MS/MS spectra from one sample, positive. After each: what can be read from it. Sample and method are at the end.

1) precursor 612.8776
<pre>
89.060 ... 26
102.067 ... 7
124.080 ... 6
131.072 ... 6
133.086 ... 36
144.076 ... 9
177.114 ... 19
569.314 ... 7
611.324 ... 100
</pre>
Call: Low-mass fragments fit 144.076 C5H10N3O2+, 89.060 C4H9O2+. Possible markers: 89.060 (polyethylene glycol unit). No confident formula. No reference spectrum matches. Retention 4.1 min.

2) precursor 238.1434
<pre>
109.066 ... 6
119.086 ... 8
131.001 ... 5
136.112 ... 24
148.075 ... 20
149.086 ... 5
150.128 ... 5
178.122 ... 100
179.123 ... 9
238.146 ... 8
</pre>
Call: Likely formula C13H19NO3 ([M+H]+, ion C13H20NO3+). Retention 4.9 min.
Annotated peaks: 238.146: C13H20NO3+ precursor | 178.122: C11H16NO+ loss of C2H4O2 | 150.128: C10H16N+ loss of C3H4O3 | 148.075: C9H10NO+ loss of C4H10O2 | 136.112: C9H14N+ | 119.086: C9H11+ | 109.066: C7H9O+

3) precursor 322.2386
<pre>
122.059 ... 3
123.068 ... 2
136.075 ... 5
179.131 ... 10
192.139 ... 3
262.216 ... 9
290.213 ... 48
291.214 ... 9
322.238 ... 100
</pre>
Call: [M+H]+ of C19H31NO3; a weak lead is methyl 12-(5-hydroxy-6-methyl-2-pyridinyl)dodecanoate, COC(=O)CCCCCCCCCCCc1ccc(O)c(C)n1 or something close to it. Retention 4.8 min.
Annotated peaks: 322.238: C19H32NO3+ precursor | 290.213: C18H28NO2+ loss of CH4O | 262.216: C17H28NO+ loss of C2H4O2 | 192.139: C12H18NO+ | 179.131: C11H17NO+• | 136.075: C8H10NO+ | 122.059: C7H8NO+
Possible structures for C19H31NO3 [M+H]+ (probability): methyl 12-(5-hydroxy-6-methyl-2-pyridinyl)dodecanoate, COC(=O)CCCCCCCCCCCc1ccc(O)c(C)n1 (0.27) | something else (0.73)

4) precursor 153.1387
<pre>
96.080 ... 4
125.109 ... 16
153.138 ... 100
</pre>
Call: Composition C9H17N2+; not identified further. A better scan would help confirm this. Retention 12.1 min.

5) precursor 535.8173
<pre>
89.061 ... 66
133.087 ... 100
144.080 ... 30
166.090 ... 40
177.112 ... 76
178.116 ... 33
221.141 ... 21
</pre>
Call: Low-mass fragments fit 144.080 C10H10N+, 89.061 C4H9O2+. Possible markers: 89.061 (polyethylene glycol unit). No confident formula. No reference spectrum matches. Retention 4.0 min.

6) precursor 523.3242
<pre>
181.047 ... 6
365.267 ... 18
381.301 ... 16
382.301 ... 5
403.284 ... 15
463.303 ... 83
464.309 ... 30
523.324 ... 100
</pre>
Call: [M+Na]+ of C27H48O8; a weak lead is 2,3-diacetyloxypropyl 12-acetyloxyoctadecanoate, CCCCCCC(CCCCCCCCCCC(=O)OCC(COC(C)=O)OC(C)=O)OC(C)=O or something close to it. Retention 8.8 min.
Annotated peaks: 523.324: C27H48NaO8+ precursor | 463.303: C25H44NaO6+ loss of C2H4O2 | 381.301: C23H41O4+ | 181.047: C7H10NaO4+
Possible structures for C27H48O8 [M+Na]+ (probability): 2,3-diacetyloxypropyl 12-acetyloxyoctadecanoate, CCCCCCC(CCCCCCCCCCC(=O)OCC(COC(C)=O)OC(C)=O)OC(C)=O (0.37) | 1,3-diacetyloxypropan-2-yl 12-acetyloxyoctadecanoate, CCCCCCC(CCCCCCCCCCC(=O)OC(COC(C)=O)COC(C)=O)OC(C)=O (0.07) | CCCCCCCC(CCCCCCCCCC(=O)OCC(COC(C)=O)OC(C)=O)OC(C)=O (0.06) | 2,3-diacetyloxypropyl 3-acetyloxyoctadecanoate, CCCCCCCCCCCCCCCC(CC(=O)OCC(COC(C)=O)OC(C)=O)OC(C)=O (0.03) | something else (0.47)

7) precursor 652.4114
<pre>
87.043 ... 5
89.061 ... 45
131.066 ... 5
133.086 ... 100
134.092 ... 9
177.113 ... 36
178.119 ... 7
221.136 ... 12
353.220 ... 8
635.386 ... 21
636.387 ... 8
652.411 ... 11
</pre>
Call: [M+NH4]+ of C28H58O15, probably HO-PEG14-OH, OCCOCCOCCOCCOCCOCCOCCOCCOCCOCCOCCOCCOCCOCCO. Class: Organooxygen compounds. Retention 3.5 min.
Annotated peaks: 652.411: C28H62NO15+ precursor | 635.386: C28H59O15+ loss of NH3 | 221.136: C10H21O5+ | 177.113: C8H17O4+ | 133.086: C6H13O3+ | 87.043: C4H7O2+
Possible structures for C28H58O15 [M+NH4]+ (probability): HO-PEG14-OH, OCCOCCOCCOCCOCCOCCOCCOCCOCCOCCOCCOCCOCCOCCO (0.86) | something else (0.14)

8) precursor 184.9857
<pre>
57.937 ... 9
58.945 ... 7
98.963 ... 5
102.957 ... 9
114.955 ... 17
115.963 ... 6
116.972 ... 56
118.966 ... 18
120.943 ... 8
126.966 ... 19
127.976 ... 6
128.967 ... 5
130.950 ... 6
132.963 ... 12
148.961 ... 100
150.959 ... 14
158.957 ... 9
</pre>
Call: Likely inorganic or metal-containing ion. Retention 10.5 min.

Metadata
Instrument: impact
This injection: run type: blank; method: C18 RP-UHPLC, Bruker Maxis Impact, positive mode LC-MS/MS
Keywords: GNPS, Metabolomics, mus musculus
